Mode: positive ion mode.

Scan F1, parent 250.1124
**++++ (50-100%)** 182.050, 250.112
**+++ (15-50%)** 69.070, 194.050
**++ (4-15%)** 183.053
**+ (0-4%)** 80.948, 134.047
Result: Tentatively N-(3-methylbut-2-enyl)-2-methylsulfanyl-7H-purin-6-amine, CSc1nc(NCC=C(C)C)c2[nH]cnc2n1 (C11H15N5S, [M+H]+). Elutes at 221 s.
Peaks:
69.070 C5H9+
182.050 C6H8N5S+ (C5H8 lost)
194.050 C7H8N5S+ (C4H8 lost)
250.112 precursor
Candidates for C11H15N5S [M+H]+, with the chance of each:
N-(3-methylbut-2-enyl)-2-methylsulfanyl-7H-purin-6-amine, CSc1nc(NCC=C(C)C)c2[nH]cnc2n1, p=62%
something else, p=38%

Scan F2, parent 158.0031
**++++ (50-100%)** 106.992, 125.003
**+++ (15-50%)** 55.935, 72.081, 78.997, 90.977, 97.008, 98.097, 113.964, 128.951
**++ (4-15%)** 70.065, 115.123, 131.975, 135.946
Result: Not annotated. Elutes at 223 s.

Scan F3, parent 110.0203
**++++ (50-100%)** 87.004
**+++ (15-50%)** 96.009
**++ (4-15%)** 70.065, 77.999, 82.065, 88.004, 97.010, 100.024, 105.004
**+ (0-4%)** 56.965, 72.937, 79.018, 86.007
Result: Reads as magnesium adduct ion (MgC2H4N3O+). Elutes at 224 s.

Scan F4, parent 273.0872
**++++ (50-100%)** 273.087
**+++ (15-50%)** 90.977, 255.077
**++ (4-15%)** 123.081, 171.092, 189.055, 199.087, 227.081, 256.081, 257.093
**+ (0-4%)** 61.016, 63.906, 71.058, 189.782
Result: Ion C14H13N2O4+, likely [M+H]+ of C14H12N2O4; structure open. Elutes at 225 s.
Peaks:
171.092 C11H11N2+
189.055 C11H9O3+ (C3H4N2O lost)
199.087 C12H11N2O+ (C2H2O3 lost)
227.081 C13H11N2O2+ (CH2O2 lost)
255.077 C14H11N2O3+ (H2O lost)
273.087 precursor

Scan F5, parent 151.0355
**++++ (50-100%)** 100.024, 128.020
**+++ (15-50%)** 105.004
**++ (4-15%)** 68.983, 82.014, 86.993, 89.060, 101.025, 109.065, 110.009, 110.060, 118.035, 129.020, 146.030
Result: Reads as magnesium adduct ion (MgC5H7N2O2+). Elutes at 227 s.

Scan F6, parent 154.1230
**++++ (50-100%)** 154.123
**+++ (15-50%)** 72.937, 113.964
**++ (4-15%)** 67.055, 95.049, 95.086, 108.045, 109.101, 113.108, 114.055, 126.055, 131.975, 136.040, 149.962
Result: Ion formula probably C9H16NO+. This scan alone may not settle the call. Elutes at 228 s.

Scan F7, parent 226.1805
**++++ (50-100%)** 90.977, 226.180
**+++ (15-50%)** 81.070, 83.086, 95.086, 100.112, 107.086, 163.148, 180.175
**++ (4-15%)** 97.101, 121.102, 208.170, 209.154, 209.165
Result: Ion formula probably C13H24NO2+. Elutes at 228 s.
Peaks:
81.070 C6H9+
83.086 C6H11+
95.086 C7H11+
97.101 C7H13+
100.112 C6H14N+
107.086 C8H11+
121.102 C9H13+
163.148 C12H19+ (CH5NO2 lost)
180.175 C12H22N+ (CH2O2 lost)
208.170 C13H22NO+ (H2O lost)
209.154 C13H21O2+ (NH3 lost)
226.180 precursor

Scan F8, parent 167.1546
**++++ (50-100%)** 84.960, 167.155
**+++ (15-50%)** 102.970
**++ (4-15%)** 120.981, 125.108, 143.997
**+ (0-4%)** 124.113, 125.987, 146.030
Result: Ion formula probably C10H19N2+. The call may need more than this one scan. Some main peaks are unassigned, so the spectrum may be mixed. Elutes at 228 s.

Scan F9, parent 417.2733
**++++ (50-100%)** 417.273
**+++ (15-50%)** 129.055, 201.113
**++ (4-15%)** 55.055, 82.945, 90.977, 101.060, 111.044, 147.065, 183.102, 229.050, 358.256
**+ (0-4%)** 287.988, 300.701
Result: Ion C22H38N2NaO4+, likely [M+Na]+ of C22H38N2O4; structure open. Another ion of the same compound would help confirm this. Elutes at 229 s.
Peaks:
55.055 C4H7+
101.060 C5H9O2+
111.044 C6H7O2+
129.055 C6H9O3+
147.065 C6H11O4+
183.102 C10H15O3+
201.113 C10H17O4+
417.273 precursor

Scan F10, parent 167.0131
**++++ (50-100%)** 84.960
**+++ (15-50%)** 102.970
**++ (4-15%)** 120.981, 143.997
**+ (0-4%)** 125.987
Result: Reads as inorganic or metal-containing ion. Elutes at 229 s.

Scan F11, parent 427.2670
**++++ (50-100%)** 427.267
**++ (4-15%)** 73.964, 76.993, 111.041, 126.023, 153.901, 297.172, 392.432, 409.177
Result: The ion is C21H40NaO7+. Another ion of the same compound would help confirm this. Elutes at 231 s.

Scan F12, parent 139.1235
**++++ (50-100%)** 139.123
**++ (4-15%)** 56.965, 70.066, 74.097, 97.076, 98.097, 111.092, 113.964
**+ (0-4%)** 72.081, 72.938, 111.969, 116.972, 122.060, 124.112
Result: Ion formula probably C8H15N2+. The call may need more than this one scan. Elutes at 234 s.
Peaks:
70.066 C4H8N+ (C4H7N lost)
72.081 C4H10N+ (C4H5N lost)
74.097 C4H12N+ (C4H3N lost)
97.076 C5H9N2+ (C3H6 lost)
98.097 C6H12N+ (C2H3N lost)
111.092 C6H11N2+ (C2H4 lost)
139.123 precursor

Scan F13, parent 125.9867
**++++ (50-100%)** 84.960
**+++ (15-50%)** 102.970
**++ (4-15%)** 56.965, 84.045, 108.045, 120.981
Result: Reads as calcium adduct ion (CaC3H4NO2+). Elutes at 234 s.

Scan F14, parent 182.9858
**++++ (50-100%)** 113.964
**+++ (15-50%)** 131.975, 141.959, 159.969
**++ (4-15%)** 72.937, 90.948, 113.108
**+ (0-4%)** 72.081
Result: Reads as inorganic or metal-containing ion. Elutes at 235 s.

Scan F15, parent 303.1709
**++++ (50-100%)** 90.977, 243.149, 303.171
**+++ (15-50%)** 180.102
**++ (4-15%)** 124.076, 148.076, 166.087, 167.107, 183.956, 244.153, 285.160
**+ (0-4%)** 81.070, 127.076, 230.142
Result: Ion C17H23N2O3+, likely [M+H]+ of C17H22N2O3; structure open. Elutes at 237 s.
Peaks:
81.070 C6H9+
124.076 C7H10NO+
127.076 C7H11O2+
148.076 C9H10NO+
166.087 C9H12NO2+
167.107 C10H15O2+
180.102 C10H14NO2+
243.149 C15H19N2O+ (C2H4O2 lost)
285.160 C17H21N2O2+ (H2O lost)
303.171 precursor
Candidates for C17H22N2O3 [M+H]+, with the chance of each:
CCC1=C(C)C(=O)NC1=Cc1[nH]c(C)c(CCC(=O)O)c1C, p=29%
something else, p=71%

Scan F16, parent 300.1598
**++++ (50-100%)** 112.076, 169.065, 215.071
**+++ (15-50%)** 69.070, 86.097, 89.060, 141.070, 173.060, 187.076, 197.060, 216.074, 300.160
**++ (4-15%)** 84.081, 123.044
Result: Tentatively O=C(C=CC=CC=Cc1ccc(O)c(O)c1)N1CCCCC1 (C18H21NO3, [M+H]+). Elutes at 239 s.
Peaks:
69.070 C5H9+
84.081 C5H10N+
86.097 C5H12N+
112.076 C6H10NO+
123.044 C7H7O2+
141.070 C11H9+
169.065 C12H9O+
173.060 C11H9O2+
187.076 C12H11O2+
197.060 C13H9O2+
215.071 C13H11O3+ (C5H11N lost)
300.160 precursor
Candidates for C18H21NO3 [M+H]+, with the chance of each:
O=C(C=CC=CC=Cc1ccc(O)c(O)c1)N1CCCCC1, p=55%
something else, p=45%

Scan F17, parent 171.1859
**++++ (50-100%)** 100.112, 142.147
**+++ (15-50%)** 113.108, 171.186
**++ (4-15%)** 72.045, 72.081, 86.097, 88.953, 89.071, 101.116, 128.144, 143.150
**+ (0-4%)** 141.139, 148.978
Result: Ion C10H23N2+, likely [M+H]+ of C10H22N2; structure open. Elutes at 240 s.
Peaks:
72.081 C4H10N+ (C6H13N lost)
86.097 C5H12N+ (C5H11N lost)
100.112 C6H14N+ (C4H9N lost)
113.108 C6H13N2+ (C4H10 lost)
128.144 C8H18N+ (C2H5N lost)
171.186 precursor
Candidates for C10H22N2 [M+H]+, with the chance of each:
N,N,N',N'-tetraethylethene-1,2-diamine, CCN(C=CN(CC)CC)CC, p=17%
something else, p=83%

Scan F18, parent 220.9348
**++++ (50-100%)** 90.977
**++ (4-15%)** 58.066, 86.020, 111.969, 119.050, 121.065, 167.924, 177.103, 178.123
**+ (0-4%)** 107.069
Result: Reads as inorganic or metal-containing ion. Elutes at 241 s.

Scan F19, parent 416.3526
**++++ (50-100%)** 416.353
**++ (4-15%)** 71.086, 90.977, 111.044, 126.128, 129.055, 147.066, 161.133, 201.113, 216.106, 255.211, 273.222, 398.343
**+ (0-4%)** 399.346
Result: The ion is C27H46NO2+. Likely class: Steroids and steroid derivatives. Elutes at 242 s.
Peaks:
71.086 C5H11+
111.044 C6H7O2+
126.128 C8H16N+
161.133 C12H17+
255.211 C19H27+
273.222 C19H29O+
398.343 C27H44NO+ (H2O lost)
416.353 precursor

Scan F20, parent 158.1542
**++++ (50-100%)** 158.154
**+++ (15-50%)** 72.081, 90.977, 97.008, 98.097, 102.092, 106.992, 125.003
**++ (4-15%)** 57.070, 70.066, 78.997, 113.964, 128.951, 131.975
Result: The ion is C9H20NO+. Elutes at 243 s.

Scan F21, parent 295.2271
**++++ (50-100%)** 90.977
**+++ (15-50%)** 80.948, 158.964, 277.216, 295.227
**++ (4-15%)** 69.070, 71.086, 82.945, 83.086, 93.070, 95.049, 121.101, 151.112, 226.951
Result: Ion C18H31O3+, likely [M+H]+ of C18H30O3; structure open. Some main peaks are unassigned, so the spectrum may be mixed. Elutes at 245 s.

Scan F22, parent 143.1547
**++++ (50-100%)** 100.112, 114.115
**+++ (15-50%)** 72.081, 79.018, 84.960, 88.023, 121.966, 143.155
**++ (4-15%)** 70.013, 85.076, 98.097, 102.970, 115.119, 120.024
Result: Ion C8H19N2+, likely [M+H]+ of C8H18N2; structure open. Elutes at 246 s.
Peaks:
72.081 C4H10N+ (C4H9N lost)
85.076 C4H9N2+ (C4H10 lost)
98.097 C6H12N+ (C2H7N lost)
100.112 C6H14N+ (C2H5N lost)
143.155 precursor

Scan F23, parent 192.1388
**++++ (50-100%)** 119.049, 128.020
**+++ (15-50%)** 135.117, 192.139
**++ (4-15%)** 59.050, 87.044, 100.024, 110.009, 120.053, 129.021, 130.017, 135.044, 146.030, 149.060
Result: Ion formula probably C12H18NO+. Some main peaks are unassigned, so the spectrum may be mixed. Elutes at 247 s.

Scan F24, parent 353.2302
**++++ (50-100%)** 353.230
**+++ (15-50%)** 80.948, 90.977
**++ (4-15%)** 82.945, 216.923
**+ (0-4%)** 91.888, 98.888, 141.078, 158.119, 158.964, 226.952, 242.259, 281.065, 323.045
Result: Ion formula probably C18H34NaO5+. This scan alone may not settle the call. Elutes at 247 s.

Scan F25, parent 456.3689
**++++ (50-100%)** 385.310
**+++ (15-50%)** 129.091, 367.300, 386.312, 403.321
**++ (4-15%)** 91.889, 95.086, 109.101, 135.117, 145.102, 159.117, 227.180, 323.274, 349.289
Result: Tentatively CC(O)C(O)CCC(C)C1CCC2C3C(O)CC4CC(O)CCC4(C)C3CC(O)C12C or a related isomer (C26H46O5, [M+NH4]+). Likely class: Steroids and steroid derivatives. Elutes at 248 s.
Peaks:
95.086 C7H11+
109.101 C8H13+
129.091 C7H13O2+
135.117 C10H15+
145.102 C11H13+
159.117 C12H15+
227.180 C17H23+
323.274 C24H35+
367.300 C26H39O+ (H11NO4 lost)
385.310 C26H41O2+ (H9NO3 lost)
403.321 C26H43O3+ (2 H2O + NH3 lost)
Candidates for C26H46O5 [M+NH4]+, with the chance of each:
CC(O)C(O)CCC(C)C1CCC2C3C(O)CC4CC(O)CCC4(C)C3CC(O)C12C, p=22%
CC(CCC(O)CCO)C1CCC2C3C(O)CC4CC(O)CCC4(C)C3CC(O)C12C, p=13%
something else, p=65%

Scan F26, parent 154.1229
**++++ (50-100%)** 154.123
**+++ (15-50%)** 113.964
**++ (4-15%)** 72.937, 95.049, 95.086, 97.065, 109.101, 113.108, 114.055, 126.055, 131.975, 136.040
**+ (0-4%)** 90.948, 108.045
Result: Ion formula probably C9H16NO+. Elutes at 249 s.

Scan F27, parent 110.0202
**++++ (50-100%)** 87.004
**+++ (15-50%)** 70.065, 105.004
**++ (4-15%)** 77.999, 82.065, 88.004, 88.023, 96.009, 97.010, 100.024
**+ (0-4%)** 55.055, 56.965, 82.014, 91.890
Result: Reads as magnesium adduct ion (MgC2H4N3O+). Elutes at 254 s.

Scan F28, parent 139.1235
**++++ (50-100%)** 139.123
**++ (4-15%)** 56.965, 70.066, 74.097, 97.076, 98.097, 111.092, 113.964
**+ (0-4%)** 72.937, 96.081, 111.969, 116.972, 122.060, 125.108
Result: Ion formula probably C8H15N2+. The call may need more than this one scan. Elutes at 255 s.
Peaks:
70.066 C4H8N+ (C4H7N lost)
74.097 C4H12N+ (C4H3N lost)
96.081 C6H10N+ (C2H5N lost)
97.076 C5H9N2+ (C3H6 lost)
98.097 C6H12N+ (C2H3N lost)
111.092 C6H11N2+ (C2H4 lost)
125.108 C7H13N2+ (CH2 lost)
139.123 precursor

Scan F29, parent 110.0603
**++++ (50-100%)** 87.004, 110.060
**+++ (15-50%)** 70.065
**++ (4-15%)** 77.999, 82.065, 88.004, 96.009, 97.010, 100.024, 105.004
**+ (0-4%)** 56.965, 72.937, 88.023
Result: Ion formula probably C6H8NO+. Possibly formed in the source. Some main peaks are unassigned, so the spectrum may be mixed. Elutes at 255 s.

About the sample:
Sample origin: Homo sapiens
Mass spectrometer: Q Exactive
Study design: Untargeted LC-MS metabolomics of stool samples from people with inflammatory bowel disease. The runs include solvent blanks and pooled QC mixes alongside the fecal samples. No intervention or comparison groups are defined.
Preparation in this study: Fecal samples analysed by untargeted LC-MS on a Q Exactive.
Clinical group: inflammatory bowel disease
Material: feces
Project: IBD Stool Samples Metabolomics
Tags: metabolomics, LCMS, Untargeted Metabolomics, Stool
